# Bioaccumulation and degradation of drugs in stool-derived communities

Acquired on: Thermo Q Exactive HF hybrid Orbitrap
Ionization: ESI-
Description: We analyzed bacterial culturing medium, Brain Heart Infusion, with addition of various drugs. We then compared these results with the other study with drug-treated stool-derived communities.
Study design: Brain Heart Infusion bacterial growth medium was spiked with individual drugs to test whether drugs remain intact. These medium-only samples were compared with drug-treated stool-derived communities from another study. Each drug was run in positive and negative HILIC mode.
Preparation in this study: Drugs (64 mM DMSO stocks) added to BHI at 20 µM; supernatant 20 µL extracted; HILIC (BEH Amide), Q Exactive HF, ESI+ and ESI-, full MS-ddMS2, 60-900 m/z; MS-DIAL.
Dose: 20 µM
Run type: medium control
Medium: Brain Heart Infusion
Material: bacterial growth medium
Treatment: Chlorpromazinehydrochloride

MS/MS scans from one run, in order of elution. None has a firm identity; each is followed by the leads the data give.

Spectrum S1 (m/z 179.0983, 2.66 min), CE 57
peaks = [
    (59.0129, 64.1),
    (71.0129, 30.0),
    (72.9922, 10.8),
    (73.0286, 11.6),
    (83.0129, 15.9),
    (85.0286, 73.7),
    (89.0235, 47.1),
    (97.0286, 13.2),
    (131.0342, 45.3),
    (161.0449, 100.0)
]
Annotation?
Unknown. The spectrum may be mixed.

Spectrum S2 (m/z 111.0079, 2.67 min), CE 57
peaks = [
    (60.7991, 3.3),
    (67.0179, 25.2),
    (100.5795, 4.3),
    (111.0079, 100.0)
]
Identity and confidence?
Ion C5H3O3-, likely [M-H]- of C5H4O3; structure open. A better scan would help confirm this. Estimated probability 0.92.
Peak assignments: 111.0079 = C5H3O3- (precursor) | 67.0179 = C4H3O- loss of CO2
Possible structures for C5H4O3 [M-H]- (probability): Citraconic anhydride, CC1=CC(=O)OC1=O 0.08 | 2-Furoic acid, O=C(O)c1ccco1 0.05 | 4-hydroxy-5-methylidenefuran-2-one, C=C1OC(=O)C=C1O 0.04 | 3-Furoic acid, O=C(O)c1ccoc1 0.03 | something else 0.80

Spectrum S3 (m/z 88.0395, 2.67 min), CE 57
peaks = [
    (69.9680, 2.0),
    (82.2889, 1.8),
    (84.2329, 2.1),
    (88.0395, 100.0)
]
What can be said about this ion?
Tentative composition C3H6NO2-. May be an in-source fragment.

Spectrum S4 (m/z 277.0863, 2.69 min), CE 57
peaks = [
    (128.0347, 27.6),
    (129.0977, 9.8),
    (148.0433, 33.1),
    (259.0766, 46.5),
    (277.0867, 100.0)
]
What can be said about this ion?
Composition C10H17N2O5S-; not identified further. Estimated probability 0.99.
Peak assignments: 277.0867 = C10H17N2O5S- (precursor) | 148.0433 = C5H10NO2S- | 128.0347 = C5H6NO3-

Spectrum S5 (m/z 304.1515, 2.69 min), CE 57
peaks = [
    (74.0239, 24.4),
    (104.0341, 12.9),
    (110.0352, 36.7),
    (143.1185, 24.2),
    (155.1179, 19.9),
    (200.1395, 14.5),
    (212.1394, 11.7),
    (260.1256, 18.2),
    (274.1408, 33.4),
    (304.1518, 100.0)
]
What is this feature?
Tentative composition C12H22N3O6-. Estimated probability 0.51.
Peak assignments: 304.1518 = C12H22N3O6- (precursor) | 274.1408 = C11H20N3O5- loss of CH2O | 212.1394 = C10H18N3O2- loss of C2H4O4 | 200.1395 = C9H18N3O2- | 155.1179 = C8H15N2O- | 143.1185 = C7H15N2O- | 110.0352 = C4H4N3O- | 104.0341 = C3H6NO3- | 74.0239 = C2H4NO2-

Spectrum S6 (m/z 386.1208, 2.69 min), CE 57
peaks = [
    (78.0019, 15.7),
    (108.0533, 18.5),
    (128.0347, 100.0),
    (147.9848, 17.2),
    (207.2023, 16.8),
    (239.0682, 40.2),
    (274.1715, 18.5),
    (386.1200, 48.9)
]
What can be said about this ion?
Composition C15H20N3O9-; not identified further. A better scan would help confirm this. Estimated probability 0.97.
Peak assignments: 386.1200 = C15H20N3O9- (precursor) | 128.0347 = C5H6NO3-

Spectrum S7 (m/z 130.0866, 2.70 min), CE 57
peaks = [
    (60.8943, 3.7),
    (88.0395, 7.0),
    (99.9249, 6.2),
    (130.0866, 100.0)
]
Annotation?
Tentative composition C6H12NO2-. May be an in-source fragment.

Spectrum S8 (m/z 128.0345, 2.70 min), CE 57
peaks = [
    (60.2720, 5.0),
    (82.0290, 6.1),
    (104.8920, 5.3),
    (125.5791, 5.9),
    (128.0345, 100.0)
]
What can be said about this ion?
Composition C5H6NO3-; not identified further. A better scan would help confirm this.

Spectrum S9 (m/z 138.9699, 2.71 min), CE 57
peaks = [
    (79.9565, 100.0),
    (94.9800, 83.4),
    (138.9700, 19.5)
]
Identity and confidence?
[M-H]- of C2H4O5S, probably Sulfoacetic acid, O=C(O)CS(=O)(=O)O. Estimated probability 0.80.
Peak assignments: 138.9700 = C2H3O5S- (precursor) | 94.9800 = CH3O3S- loss of CO2
Possible structures for C2H4O5S [M-H]- (probability): Sulfoacetic acid, O=C(O)CS(=O)(=O)O 0.80 | something else 0.20

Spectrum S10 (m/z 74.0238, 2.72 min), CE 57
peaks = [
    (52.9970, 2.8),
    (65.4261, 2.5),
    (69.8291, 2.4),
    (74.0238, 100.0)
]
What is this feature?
Tentative composition C2H4NO2-. May be an in-source fragment.

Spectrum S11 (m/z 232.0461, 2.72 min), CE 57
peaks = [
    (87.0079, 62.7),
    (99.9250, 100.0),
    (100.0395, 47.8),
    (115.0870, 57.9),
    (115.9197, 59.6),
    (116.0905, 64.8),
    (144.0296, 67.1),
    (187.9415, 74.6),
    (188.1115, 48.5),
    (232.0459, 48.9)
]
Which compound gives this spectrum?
Composition C8H10NO7-; not identified further. Some main peaks are unassigned, so the spectrum may be mixed. The spectrum may be mixed.

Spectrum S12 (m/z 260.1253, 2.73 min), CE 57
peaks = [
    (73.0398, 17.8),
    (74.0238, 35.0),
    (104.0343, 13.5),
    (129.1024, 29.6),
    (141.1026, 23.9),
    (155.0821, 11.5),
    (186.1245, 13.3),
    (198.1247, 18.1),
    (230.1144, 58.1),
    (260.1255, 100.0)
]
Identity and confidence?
Mass differences fit CH2O to 230.1144, C2H2O3 to 186.1245. Tentative formulas, best first: C10H18N3O5- (score 0.83, explains 97%). Top candidate: [M-H]- of C10H19N3O5. Under C10H18N3O5-: peaks explained: 230.1144 C9H16N3O4-, 198.1247 C9H16N3O2-, 186.1245 C8H16N3O2-, 155.0821 C7H11N2O2-, 141.1026 C7H13N2O-, 129.1024 C6H13N2O-, 104.0343 C3H6NO3-, 74.0238 C2H4NO2-, 73.0398 C2H5N2O-.

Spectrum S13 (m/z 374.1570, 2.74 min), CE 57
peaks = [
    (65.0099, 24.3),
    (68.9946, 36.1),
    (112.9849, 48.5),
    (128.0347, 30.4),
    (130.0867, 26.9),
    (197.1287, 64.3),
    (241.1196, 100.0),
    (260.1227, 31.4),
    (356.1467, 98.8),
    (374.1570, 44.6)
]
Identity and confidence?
Ion C15H24N3O8-, likely [M-H]- of C15H25N3O8; structure open. A better scan would help confirm this. Estimated probability 0.91.
Peak assignments: 374.1570 = C15H24N3O8- (precursor) | 356.1467 = C15H22N3O7- loss of H2O | 260.1227 = C10H18N3O5- | 241.1196 = C11H17N2O4- | 197.1287 = C10H17N2O2- | 130.0867 = C6H12NO2- | 128.0347 = C5H6NO3-
Possible structures for C15H25N3O8 [M-H]- (probability): Asp-Glu-Leu, CC(C)CC(NC(=O)C(CCC(=O)O)NC(=O)C(N)CC(=O)O)C(=O)O 0.05 | Asp-Glu-Ile, CCC(C)C(NC(=O)C(CCC(=O)O)NC(=O)C(N)CC(=O)O)C(=O)O 0.04 | Asp-Leu-Glu, CC(C)CC(NC(=O)C(N)CC(=O)O)C(=O)NC(CCC(=O)O)C(=O)O 0.04 | something else 0.87

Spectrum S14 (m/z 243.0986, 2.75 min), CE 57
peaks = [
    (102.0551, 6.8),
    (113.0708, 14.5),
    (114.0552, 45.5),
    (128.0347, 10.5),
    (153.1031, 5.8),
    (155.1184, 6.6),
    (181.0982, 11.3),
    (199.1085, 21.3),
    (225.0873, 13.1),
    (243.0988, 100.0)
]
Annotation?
Tentatively Prolylglutamic acid, O=C(O)CCC(NC(=O)C1CCCN1)C(=O)O or a related isomer (C10H16N2O5, [M-H]-). Estimated probability 0.60.
Peak assignments: 243.0988 = C10H15N2O5- (precursor) | 225.0873 = C10H13N2O4- loss of H2O | 199.1085 = C9H15N2O3- loss of CO2 | 181.0982 = C9H13N2O2- loss of CH2O3 | 155.1184 = C8H15N2O- loss of C2O4 | 153.1031 = C8H13N2O- loss of C2H2O4 | 128.0347 = C5H6NO3- | 114.0552 = C5H8NO2- | 113.0708 = C5H9N2O- | 102.0551 = C4H8NO2-
Possible structures for C10H16N2O5 [M-H]- (probability): Prolylglutamic acid, O=C(O)CCC(NC(=O)C1CCCN1)C(=O)O 0.60 | something else 0.40

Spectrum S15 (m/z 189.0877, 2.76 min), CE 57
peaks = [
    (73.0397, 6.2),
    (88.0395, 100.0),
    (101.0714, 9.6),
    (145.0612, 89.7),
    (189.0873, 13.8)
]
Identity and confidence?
Tentatively H-thr-ala-oh, CC(NC(=O)C(N)C(C)O)C(=O)O or a related isomer (C7H14N2O4, [M-H]-). Class: Carboxylic acids and derivatives. Estimated probability 0.57.
Peak assignments: 189.0873 = C7H13N2O4- (precursor) | 145.0612 = C5H9N2O3- loss of C2H4O | 101.0714 = C4H9N2O- loss of C3H4O3 | 88.0395 = C3H6NO2- | 73.0397 = C2H5N2O-
Possible structures for C7H14N2O4 [M-H]- (probability): H-thr-ala-oh, CC(NC(=O)C(N)C(C)O)C(=O)O 0.57 | something else 0.43
